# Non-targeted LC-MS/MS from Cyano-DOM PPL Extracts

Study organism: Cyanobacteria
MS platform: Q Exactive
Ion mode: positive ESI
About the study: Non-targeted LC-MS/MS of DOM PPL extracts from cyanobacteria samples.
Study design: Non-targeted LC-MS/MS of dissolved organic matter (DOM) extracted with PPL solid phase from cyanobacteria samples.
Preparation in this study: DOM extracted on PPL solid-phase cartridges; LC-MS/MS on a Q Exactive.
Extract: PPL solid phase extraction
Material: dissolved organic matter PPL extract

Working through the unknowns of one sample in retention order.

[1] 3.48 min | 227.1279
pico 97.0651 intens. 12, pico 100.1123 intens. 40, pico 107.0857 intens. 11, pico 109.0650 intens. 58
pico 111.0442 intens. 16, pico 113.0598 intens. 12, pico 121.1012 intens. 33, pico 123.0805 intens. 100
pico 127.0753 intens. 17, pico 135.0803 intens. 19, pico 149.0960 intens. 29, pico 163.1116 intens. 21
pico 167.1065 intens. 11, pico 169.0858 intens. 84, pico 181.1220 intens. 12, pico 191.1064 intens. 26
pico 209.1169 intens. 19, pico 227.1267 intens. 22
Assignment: Ion C12H19O4+, likely [M+H]+ of C12H18O4; structure open. Confidence 0.84.
Peaks:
- 227.1267: precursor
- 209.1169: C12H17O3+ (H2O lost)
- 191.1064: C12H15O2+ (2 H2O lost)
- 181.1220: C11H17O2+ (CH2O2 lost)
- 169.0858: C9H13O3+ (C3H6O lost)
- 167.1065: C10H15O2+ (C2H4O2 lost)
- 163.1116: C11H15O+ (CH2O2 + H2O lost)
- 149.0960: C10H13O+ (C2H6O3 lost)
- 135.0803: C9H11O+ (C3H8O3 lost)
- 127.0753: C7H11O2+ (C5H8O2 lost)
- 123.0805: C8H11O+ (C4H8O3 lost)
- 121.1012: C9H13+ (C3H6O4 lost)
- 113.0598: C6H9O2+ (C6H10O2 lost)
- 111.0442: C6H7O2+ (C6H12O2 lost)
- 109.0650: C7H9O+ (C5H10O3 lost)
- 107.0857: C8H11+ (C4H8O4 lost)
- 97.0651: C6H9O+ (C6H10O3 lost)

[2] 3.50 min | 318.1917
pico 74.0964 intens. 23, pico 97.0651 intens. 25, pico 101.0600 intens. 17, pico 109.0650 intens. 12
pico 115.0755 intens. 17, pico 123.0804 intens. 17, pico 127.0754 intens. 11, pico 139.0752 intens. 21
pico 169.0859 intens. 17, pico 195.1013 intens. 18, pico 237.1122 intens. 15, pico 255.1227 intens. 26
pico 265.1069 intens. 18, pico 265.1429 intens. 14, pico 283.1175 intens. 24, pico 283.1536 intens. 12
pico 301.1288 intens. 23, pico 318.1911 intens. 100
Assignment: Composition C15H28NO6+; not identified further. This scan alone may not settle the call. Confidence 0.97.
Peaks:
- 318.1911: precursor
- 283.1536: C15H23O5+ (H2O + NH3 lost)
- 265.1429: C15H21O4+ (2 H2O + NH3 lost)
- 255.1227: C13H19O5+ (C2H9NO lost)
- 237.1122: C13H17O4+ (C2H11NO2 lost)
- 169.0859: C9H13O3+ (C6H15NO3 lost)
- 139.0752: C8H11O2+ (C7H17NO4 lost)
- 127.0754: C7H11O2+ (C8H17NO4 lost)
- 123.0804: C8H11O+ (C7H17NO5 lost)
- 115.0755: C6H11O2+
- 109.0650: C7H9O+
- 101.0600: C5H9O2+
- 97.0651: C6H9O+

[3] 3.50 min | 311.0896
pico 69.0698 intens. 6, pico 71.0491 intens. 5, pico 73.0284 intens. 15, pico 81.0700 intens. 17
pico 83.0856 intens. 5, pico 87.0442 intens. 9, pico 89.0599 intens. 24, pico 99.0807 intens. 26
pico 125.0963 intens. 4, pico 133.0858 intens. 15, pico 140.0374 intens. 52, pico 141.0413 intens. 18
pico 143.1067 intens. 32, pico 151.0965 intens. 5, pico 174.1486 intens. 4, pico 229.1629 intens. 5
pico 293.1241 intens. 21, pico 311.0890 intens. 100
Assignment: Tentative composition C16H16NaO5+. This scan alone may not settle the call.

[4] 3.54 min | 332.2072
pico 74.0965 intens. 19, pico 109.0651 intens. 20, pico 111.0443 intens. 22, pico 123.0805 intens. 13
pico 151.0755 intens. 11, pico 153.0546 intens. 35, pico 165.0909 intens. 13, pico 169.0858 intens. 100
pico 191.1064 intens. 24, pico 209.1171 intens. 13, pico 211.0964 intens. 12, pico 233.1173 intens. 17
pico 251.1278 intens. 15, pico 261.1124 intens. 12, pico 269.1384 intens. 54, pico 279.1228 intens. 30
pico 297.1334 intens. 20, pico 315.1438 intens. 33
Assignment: Low-mass fragments fit 111.0443 C6H7O2+, 109.0651 C7H9O+, 74.0965 C4H12N+. Formula: undetermined. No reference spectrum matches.

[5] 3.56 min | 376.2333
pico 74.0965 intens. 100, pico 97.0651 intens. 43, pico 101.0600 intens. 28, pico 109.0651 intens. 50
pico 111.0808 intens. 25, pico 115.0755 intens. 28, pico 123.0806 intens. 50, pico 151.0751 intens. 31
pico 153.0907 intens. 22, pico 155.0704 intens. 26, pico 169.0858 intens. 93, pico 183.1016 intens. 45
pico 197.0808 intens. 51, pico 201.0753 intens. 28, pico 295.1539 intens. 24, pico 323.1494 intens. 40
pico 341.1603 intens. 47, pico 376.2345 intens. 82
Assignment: Tentative composition C18H34NO7+. Confidence 0.76.
Peaks:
- 376.2345: precursor
- 295.1539: C16H23O5+ (C2H11NO2 lost)
- 201.0753: C9H13O5+ (C9H21NO2 lost)
- 197.0808: C10H13O4+ (C8H21NO3 lost)
- 183.1016: C10H15O3+ (C8H19NO4 lost)
- 169.0858: C9H13O3+
- 155.0704: C8H11O3+
- 153.0907: C9H13O2+
- 151.0751: C9H11O2+
- 123.0806: C8H11O+
- 115.0755: C6H11O2+
- 111.0808: C7H11O+
- 109.0651: C7H9O+
- 101.0600: C5H9O2+
- 97.0651: C6H9O+

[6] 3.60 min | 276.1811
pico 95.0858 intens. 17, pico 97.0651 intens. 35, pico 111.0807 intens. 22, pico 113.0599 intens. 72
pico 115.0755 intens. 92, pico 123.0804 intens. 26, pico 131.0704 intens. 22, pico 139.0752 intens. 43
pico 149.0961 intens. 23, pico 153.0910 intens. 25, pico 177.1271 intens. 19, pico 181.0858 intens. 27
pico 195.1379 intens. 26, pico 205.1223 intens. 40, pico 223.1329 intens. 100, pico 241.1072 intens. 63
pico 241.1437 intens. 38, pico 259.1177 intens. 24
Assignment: Ion C13H26NO5+, likely [M+NH4]+ of C13H22O5; structure open. Confidence 0.87.
Peaks:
- 241.1437: C13H21O4+ (H2O + NH3 lost)
- 223.1329: C13H19O3+ (2 H2O + NH3 lost)
- 205.1223: C13H17O2+ (H9NO3 lost)
- 195.1379: C12H19O2+ (CH7NO3 lost)
- 181.0858: C10H13O3+ (C3H13NO2 lost)
- 177.1271: C12H17O+ (CH9NO4 lost)
- 149.0961: C10H13O+ (C3H13NO4 lost)
- 139.0752: C8H11O2+ (C5H15NO3 lost)
- 131.0704: C6H11O3+ (C7H15NO2 lost)
- 123.0804: C8H11O+ (C5H15NO4 lost)
- 115.0755: C6H11O2+ (C7H15NO3 lost)
- 113.0599: C6H9O2+ (C7H17NO3 lost)
- 111.0807: C7H11O+ (C6H15NO4 lost)
- 97.0651: C6H9O+ (C7H17NO4 lost)
- 95.0858: C7H11+ (C6H15NO5 lost)

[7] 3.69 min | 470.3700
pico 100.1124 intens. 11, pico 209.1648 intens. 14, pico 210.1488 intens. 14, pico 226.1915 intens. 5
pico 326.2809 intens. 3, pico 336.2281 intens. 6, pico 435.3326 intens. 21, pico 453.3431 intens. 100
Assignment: Tentatively O=C1CCCCC(=O)NCCCCCCNC(=O)CCCCC(=O)NCCCCCCN1 (C24H44N4O4, [M+NH4]+). Likely class: Lactams. Confidence 0.68.
Peaks:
- 453.3431: C24H45N4O4+ (NH3 lost)
- 435.3326: C24H43N4O3+ (H2O + NH3 lost)
- 226.1915: C12H24N3O+
- 210.1488: C12H20NO2+
- 209.1648: C12H21N2O+
- 100.1124: C6H14N+
Possible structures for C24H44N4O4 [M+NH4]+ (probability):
- O=C1CCCCC(=O)NCCCCCCNC(=O)CCCCC(=O)NCCCCCCN1, p=0.68
- none of these, p=0.32

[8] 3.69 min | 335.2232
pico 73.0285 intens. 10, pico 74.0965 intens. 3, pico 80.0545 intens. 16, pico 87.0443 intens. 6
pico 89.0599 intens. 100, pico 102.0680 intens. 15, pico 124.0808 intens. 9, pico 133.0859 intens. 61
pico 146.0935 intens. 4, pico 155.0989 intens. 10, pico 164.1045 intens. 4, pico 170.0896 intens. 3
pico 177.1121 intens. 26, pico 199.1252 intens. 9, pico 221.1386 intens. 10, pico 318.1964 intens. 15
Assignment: Ion C20H31O4+, likely [M+H]+ of C20H30O4; structure open. Confidence 0.76.
Peaks:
- 87.0443: C4H7O2+
- 73.0285: C3H5O2+
Possible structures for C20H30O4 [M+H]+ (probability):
- Prostaglandin J2, CCCCCC(O)C=CC1C(=O)C=CC1CC=CCCCC(=O)O, p=0.27
- none of these, p=0.73

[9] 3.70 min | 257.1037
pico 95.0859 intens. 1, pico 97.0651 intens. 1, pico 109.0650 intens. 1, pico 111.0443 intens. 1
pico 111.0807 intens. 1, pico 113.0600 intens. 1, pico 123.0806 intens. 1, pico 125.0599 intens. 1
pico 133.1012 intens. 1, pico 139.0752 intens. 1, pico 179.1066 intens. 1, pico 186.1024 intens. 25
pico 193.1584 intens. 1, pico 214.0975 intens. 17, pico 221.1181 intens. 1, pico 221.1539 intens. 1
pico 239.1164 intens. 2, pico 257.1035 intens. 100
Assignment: Tentatively Lumiflavin, Cc1cc2nc3c(O)nc(=O)nc-3n(C)c2cc1C or a related isomer (C13H12N4O2, [M+H]+). Confidence 0.52.
Peaks:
- 257.1035: precursor
- 214.0975: C12H12N3O+ (HNCO lost)
- 186.1024: C11H12N3+ (C2HNO2 lost)
- 109.0650: C7H9O+ (C6H4N4O lost)
- 97.0651: C6H9O+ (C7H4N4O lost)
Possible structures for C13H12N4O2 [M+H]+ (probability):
- Lumiflavin, Cc1cc2nc3c(O)nc(=O)nc-3n(C)c2cc1C, p=0.42
- none of these, p=0.58

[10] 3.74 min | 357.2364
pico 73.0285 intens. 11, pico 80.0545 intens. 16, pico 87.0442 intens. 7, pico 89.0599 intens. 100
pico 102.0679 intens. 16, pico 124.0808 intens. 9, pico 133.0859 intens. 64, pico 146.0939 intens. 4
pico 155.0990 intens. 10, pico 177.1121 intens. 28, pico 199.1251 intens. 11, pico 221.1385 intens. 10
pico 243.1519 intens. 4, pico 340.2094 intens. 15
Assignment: Neutral losses: NH3 to 340.2094. Low-mass fragments fit 89.0599 C4H9O2+, 87.0442 C4H7O2+, 73.0285 C3H5O2+. Possible markers: 89.0599 (polyethylene glycol unit). Formula: undetermined. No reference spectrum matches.

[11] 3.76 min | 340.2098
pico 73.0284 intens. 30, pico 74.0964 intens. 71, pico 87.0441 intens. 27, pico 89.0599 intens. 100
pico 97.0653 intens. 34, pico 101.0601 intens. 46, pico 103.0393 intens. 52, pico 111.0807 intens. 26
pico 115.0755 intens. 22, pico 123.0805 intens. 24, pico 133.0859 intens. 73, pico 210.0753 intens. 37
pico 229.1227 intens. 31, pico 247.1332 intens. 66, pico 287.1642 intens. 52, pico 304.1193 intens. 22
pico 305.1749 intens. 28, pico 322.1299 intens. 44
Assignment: Low-mass fragments fit 115.0755 C6H11O2+, 111.0807 C7H11O+, 103.0393 C4H7O3+, 101.0601 C5H9O2+, 97.0653 C6H9O+, 89.0599 C4H9O2+, 87.0441 C4H7O2+, 74.0964 C4H12N+, 73.0284 C3H5O2+. Possible markers: 89.0599 (polyethylene glycol unit). Formula: undetermined. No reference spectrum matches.

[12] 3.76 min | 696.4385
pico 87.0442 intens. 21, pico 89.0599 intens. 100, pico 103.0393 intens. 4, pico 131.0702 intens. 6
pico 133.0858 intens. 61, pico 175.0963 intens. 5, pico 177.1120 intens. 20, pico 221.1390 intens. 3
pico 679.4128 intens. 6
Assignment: Likely HO-PEG15-OH, OCCOCCOCCOCCOCCOCCOCCOCCOCCOCCOCCOCCOCCOCCOCCO (C30H62O16, [M+NH4]+). Likely class: Organooxygen compounds. Confidence 0.89.
Peaks:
- 679.4128: C30H63O16+ (NH3 lost)
- 177.1120: C8H17O4+ from *CCOCCOCCOCCO
- 175.0963: C8H15O4+
- 133.0858: C6H13O3+ from *CCOCCOCCO
- 131.0702: C6H11O3+
- 89.0599: C4H9O2+ from *CCOCCO
- 87.0442: C4H7O2+
Possible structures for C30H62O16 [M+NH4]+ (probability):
- HO-PEG15-OH, OCCOCCOCCOCCOCCOCCOCCOCCOCCOCCOCCOCCOCCOCCOCCO, p=0.89
- none of these, p=0.11

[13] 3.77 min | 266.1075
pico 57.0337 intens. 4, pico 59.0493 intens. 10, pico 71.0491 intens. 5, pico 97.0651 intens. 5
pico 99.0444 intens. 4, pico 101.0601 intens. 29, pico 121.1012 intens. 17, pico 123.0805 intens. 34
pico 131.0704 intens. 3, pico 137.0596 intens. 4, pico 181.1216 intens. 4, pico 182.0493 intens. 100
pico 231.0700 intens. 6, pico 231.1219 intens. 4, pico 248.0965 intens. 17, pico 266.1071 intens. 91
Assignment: Likely CSc1nc(NCC=C(C)CO)c2[nH]cnc2n1 (C11H15N5OS, [M+H]+). Likely class: Imidazopyrimidines. Confidence 0.73.
Peaks:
- 266.1071: precursor
- 248.0965: C11H14N5S+ (H2O lost)
- 231.0700: C11H11N4S+ (H2O + NH3 lost)
- 182.0493: C6H8N5S+ from *Nc1nc(SC)nc2nc[nH]c12
- 123.0805: C8H11O+ (C3H5N5S lost)
- 97.0651: C6H9O+ (C5H7N5S lost)
- 71.0491: C4H7O+ from *C=C(C)CO
- 59.0493: C3H7O+
- 57.0337: C3H5O+
Possible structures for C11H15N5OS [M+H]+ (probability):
- CSc1nc(NCC=C(C)CO)c2[nH]cnc2n1, p=0.73
- CSc1nc(NC(O)C=C(C)C)c2[nH]cnc2n1, p=0.03
- none of these, p=0.24

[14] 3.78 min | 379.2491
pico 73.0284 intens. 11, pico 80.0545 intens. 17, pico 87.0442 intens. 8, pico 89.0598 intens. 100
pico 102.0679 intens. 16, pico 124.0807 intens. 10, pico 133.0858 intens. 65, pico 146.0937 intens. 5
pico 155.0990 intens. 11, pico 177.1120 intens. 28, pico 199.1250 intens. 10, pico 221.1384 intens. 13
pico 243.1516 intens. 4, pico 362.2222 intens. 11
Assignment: Tentative composition C22H35O5+. Confidence 0.74.
Peaks:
- 87.0442: C4H7O2+
- 73.0284: C3H5O2+

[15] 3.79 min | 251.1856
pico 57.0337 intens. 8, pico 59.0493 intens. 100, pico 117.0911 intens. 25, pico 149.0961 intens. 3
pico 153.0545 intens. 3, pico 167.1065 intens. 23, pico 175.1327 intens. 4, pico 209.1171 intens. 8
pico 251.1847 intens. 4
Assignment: Tentatively Tetrapropylene glycol, CC(O)COC(C)COC(C)COC(C)CO (C12H26O5, [M+H]+). Confidence 0.50.
Peaks:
- 251.1847: precursor
- 167.1065: C10H15O2+ (C2H12O3 lost)
- 117.0911: C6H13O2+ (C6H14O3 lost)
- 59.0493: C3H7O+ (C9H20O4 lost)
- 57.0337: C3H5O+ (C9H22O4 lost)
Possible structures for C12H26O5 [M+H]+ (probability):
- Tetrapropylene glycol, CC(O)COC(C)COC(C)COC(C)CO, p=0.50
- CC(O)COCC(C)OC(C)COCC(C)O, p=0.07
- 1-[2-[2-(2-hydroxypropoxy)propoxy]propoxy]propan-2-ol, CC(O)COCC(C)OCC(C)OCC(C)O, p=0.06
- 3-[3-[3-(3-hydroxypropoxy)propoxy]propoxy]propan-1-ol, OCCCOCCCOCCCOCCCO, p=0.04
- none of these, p=0.33

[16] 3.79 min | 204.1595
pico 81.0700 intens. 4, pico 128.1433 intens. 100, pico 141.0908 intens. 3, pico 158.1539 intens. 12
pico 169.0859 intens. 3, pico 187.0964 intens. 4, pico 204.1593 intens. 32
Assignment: Tentatively 3-amino-2-hydroxydecanoic acid, CCCCCCCC(N)C(O)C(=O)O (C10H21NO3, [M+H]+). Confidence 0.64.
Peaks:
- 204.1593: precursor
- 158.1539: C9H20NO+ (CH2O2 lost)
- 128.1433: C8H18N+ (C2H4O3 lost)
Possible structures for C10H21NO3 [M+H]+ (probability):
- 3-amino-2-hydroxydecanoic acid, CCCCCCCC(N)C(O)C(=O)O, p=0.64
- none of these, p=0.36

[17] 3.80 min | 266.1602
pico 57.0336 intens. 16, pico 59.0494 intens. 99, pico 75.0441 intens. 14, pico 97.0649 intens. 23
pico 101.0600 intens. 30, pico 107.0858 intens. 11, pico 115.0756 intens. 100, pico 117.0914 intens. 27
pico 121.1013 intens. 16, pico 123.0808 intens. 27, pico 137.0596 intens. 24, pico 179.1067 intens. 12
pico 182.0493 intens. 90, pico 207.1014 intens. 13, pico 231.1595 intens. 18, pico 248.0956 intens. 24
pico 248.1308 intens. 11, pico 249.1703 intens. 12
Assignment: Ion C11H24NO6+, likely [M+NH4]+ of C11H20O6; structure open. Confidence 0.80.
Peaks:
- 137.0596: C8H9O2+ (C3H15NO4 lost)
- 123.0808: C8H11O+ (C3H13NO5 lost)
- 121.1013: C9H13+ (C2H11NO6 lost)
- 117.0914: C6H13O2+ (C5H11NO4 lost)
- 115.0756: C6H11O2+ (C5H13NO4 lost)
- 107.0858: C8H11+ (C3H13NO6 lost)
- 101.0600: C5H9O2+ (C6H15NO4 lost)
- 97.0649: C6H9O+ (C5H15NO5 lost)
- 75.0441: C3H7O2+ (C8H17NO4 lost)
- 59.0494: C3H7O+
- 57.0336: C3H5O+

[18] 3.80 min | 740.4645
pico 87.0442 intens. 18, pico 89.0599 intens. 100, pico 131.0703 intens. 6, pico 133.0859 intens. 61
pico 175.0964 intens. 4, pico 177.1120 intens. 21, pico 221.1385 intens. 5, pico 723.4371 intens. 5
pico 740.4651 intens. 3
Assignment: Likely HO-PEG16-OH, OCCOCCOCCOCCOCCOCCOCCOCCOCCOCCOCCOCCOCCOCCOCCOCCO (C32H66O17, [M+NH4]+). Likely class: Organooxygen compounds. Confidence 0.83.
Peaks:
- 740.4651: precursor
- 723.4371: C32H67O17+ (NH3 lost)
- 221.1385: C10H21O5+ from *CCOCCOCCOCCOCCO
- 177.1120: C8H17O4+ from *CCOCCOCCOCCO
- 175.0964: C8H15O4+
- 133.0859: C6H13O3+ from *CCOCCOCCO
- 131.0703: C6H11O3+
- 89.0599: C4H9O2+ from *CCOCCO
- 87.0442: C4H7O2+
Possible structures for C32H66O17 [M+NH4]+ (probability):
- HO-PEG16-OH, OCCOCCOCCOCCOCCOCCOCCOCCOCCOCCOCCOCCOCCOCCOCCOCCO, p=0.83
- none of these, p=0.17

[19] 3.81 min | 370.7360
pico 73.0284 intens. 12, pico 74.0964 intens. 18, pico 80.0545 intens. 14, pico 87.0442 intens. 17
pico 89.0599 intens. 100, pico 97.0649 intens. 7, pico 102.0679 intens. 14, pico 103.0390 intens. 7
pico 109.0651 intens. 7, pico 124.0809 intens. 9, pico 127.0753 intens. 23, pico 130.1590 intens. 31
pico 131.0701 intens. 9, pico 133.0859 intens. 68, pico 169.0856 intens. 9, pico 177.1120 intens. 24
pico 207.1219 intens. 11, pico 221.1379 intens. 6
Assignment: Low-mass fragments fit 130.1590 C8H20N+, 109.0651 C7H9O+, 103.0390 C4H7O3+, 97.0649 C6H9O+, 89.0599 C4H9O2+, 87.0442 C4H7O2+, 74.0964 C4H12N+, 73.0284 C3H5O2+. Possible markers: 89.0599 (polyethylene glycol unit). Formula: undetermined. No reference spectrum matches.

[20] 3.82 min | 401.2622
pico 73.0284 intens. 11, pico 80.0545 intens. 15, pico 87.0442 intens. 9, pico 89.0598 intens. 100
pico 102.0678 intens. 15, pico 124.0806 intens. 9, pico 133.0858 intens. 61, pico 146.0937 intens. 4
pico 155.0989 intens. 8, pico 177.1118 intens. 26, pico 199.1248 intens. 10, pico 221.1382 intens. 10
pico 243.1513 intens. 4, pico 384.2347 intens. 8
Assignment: Low-mass fragments fit 89.0598 C4H9O2+, 87.0442 C4H7O2+, 73.0284 C3H5O2+. Possible markers: 89.0598 (polyethylene glycol unit). Formula: undetermined. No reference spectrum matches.

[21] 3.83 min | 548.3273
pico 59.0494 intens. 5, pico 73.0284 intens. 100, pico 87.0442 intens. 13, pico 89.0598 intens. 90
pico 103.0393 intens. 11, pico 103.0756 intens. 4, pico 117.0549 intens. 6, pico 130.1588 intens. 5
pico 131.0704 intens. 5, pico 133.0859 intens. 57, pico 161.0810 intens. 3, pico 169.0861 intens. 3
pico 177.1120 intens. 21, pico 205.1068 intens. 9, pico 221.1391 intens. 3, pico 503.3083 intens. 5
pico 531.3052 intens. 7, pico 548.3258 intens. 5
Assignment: Ion C23H50NO13+, likely [M+NH4]+ of C23H46O13; structure open. Likely class: Carboxylic acids and derivatives. Confidence 0.87.
Peaks:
- 548.3258: precursor
- 503.3083: C22H47O12+ (CH3NO lost)
- 205.1068: C9H17O5+
- 177.1120: C8H17O4+
- 133.0859: C6H13O3+
- 131.0704: C6H11O3+
- 117.0549: C5H9O3+
- 103.0393: C4H7O3+
- 89.0598: C4H9O2+
- 87.0442: C4H7O2+
- 73.0284: C3H5O2+
- 59.0494: C3H7O+
Possible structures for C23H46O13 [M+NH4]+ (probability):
- O=COCCOCCOCCOCCOCCOCCOCCOCCOCCOCCOCCO (in silico), p=0.20
- none of these, p=0.80

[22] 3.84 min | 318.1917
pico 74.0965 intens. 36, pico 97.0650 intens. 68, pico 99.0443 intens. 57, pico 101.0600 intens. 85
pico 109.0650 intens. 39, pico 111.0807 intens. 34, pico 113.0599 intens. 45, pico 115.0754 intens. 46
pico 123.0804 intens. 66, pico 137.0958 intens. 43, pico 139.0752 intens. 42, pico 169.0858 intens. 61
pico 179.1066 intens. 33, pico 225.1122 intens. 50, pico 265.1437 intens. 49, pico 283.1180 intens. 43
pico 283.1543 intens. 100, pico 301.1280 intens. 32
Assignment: Tentative composition C15H28NO6+. Confidence 0.54.
Peaks:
- 283.1543: C15H23O5+ (H2O + NH3 lost)
- 265.1437: C15H21O4+ (2 H2O + NH3 lost)
- 225.1122: C12H17O4+ (C3H11NO2 lost)
- 169.0858: C9H13O3+ (C6H15NO3 lost)
- 139.0752: C8H11O2+ (C7H17NO4 lost)
- 137.0958: C9H13O+ (C6H15NO5 lost)
- 123.0804: C8H11O+ (C7H17NO5 lost)
- 115.0754: C6H11O2+
- 113.0599: C6H9O2+
- 111.0807: C7H11O+
- 109.0650: C7H9O+
- 101.0600: C5H9O2+
- 99.0443: C5H7O2+
- 97.0650: C6H9O+
- 74.0965: C4H12N+

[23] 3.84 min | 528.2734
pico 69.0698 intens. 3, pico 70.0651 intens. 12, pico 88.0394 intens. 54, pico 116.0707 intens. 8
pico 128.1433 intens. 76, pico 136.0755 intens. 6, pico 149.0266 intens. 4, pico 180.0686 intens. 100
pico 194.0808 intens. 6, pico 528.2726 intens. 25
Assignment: Tentative composition C25H42N3O7S+. Confidence 0.89.
Peaks:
- 528.2726: precursor
- 194.0808: C10H12NO3+
- 180.0686: C6H14NO3S+
- 136.0755: C8H10NO+
- 128.1433: C8H18N+
- 116.0707: C5H10NO2+
- 88.0394: C3H6NO2+
- 70.0651: C4H8N+

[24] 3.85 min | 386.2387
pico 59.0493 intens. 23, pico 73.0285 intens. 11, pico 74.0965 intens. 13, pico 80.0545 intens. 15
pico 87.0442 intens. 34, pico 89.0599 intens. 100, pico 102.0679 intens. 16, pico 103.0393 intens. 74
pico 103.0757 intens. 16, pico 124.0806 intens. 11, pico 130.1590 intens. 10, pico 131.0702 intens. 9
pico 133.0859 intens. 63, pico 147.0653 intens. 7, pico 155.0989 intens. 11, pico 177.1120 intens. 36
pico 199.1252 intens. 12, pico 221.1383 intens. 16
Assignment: Ion C16H36NO9+, likely [M+NH4]+ of C16H32O9; structure open. Confidence 0.80.
Peaks:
- 221.1383: C10H21O5+ (C6H15NO4 lost)
- 177.1120: C8H17O4+
- 147.0653: C6H11O4+
- 133.0859: C6H13O3+
- 131.0702: C6H11O3+
- 103.0757: C5H11O2+
- 103.0393: C4H7O3+
- 89.0599: C4H9O2+
- 87.0442: C4H7O2+
- 73.0285: C3H5O2+
- 59.0493: C3H7O+
Possible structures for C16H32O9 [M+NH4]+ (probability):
- CCOC(=O)COCCOCCOCCOCCOCCOCCO, p=0.10
- none of these, p=0.90

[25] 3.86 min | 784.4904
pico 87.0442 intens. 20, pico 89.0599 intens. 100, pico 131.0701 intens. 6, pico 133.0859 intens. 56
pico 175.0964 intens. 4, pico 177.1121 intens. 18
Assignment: Likely HO-PEG17-OH, OCCOCCOCCOCCOCCOCCOCCOCCOCCOCCOCCOCCOCCOCCOCCOCCOCCO (C34H70O18, [M+NH4]+). Confidence 0.87.
Peaks:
- 177.1121: C8H17O4+ from *CCOCCOCCOCCO
- 133.0859: C6H13O3+ from *CCOCCOCCO
- 131.0701: C6H11O3+
- 89.0599: C4H9O2+ from *CCOCCO
- 87.0442: C4H7O2+
Possible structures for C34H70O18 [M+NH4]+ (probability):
- HO-PEG17-OH, OCCOCCOCCOCCOCCOCCOCCOCCOCCOCCOCCOCCOCCOCCOCCOCCOCCO, p=0.87
- none of these, p=0.13
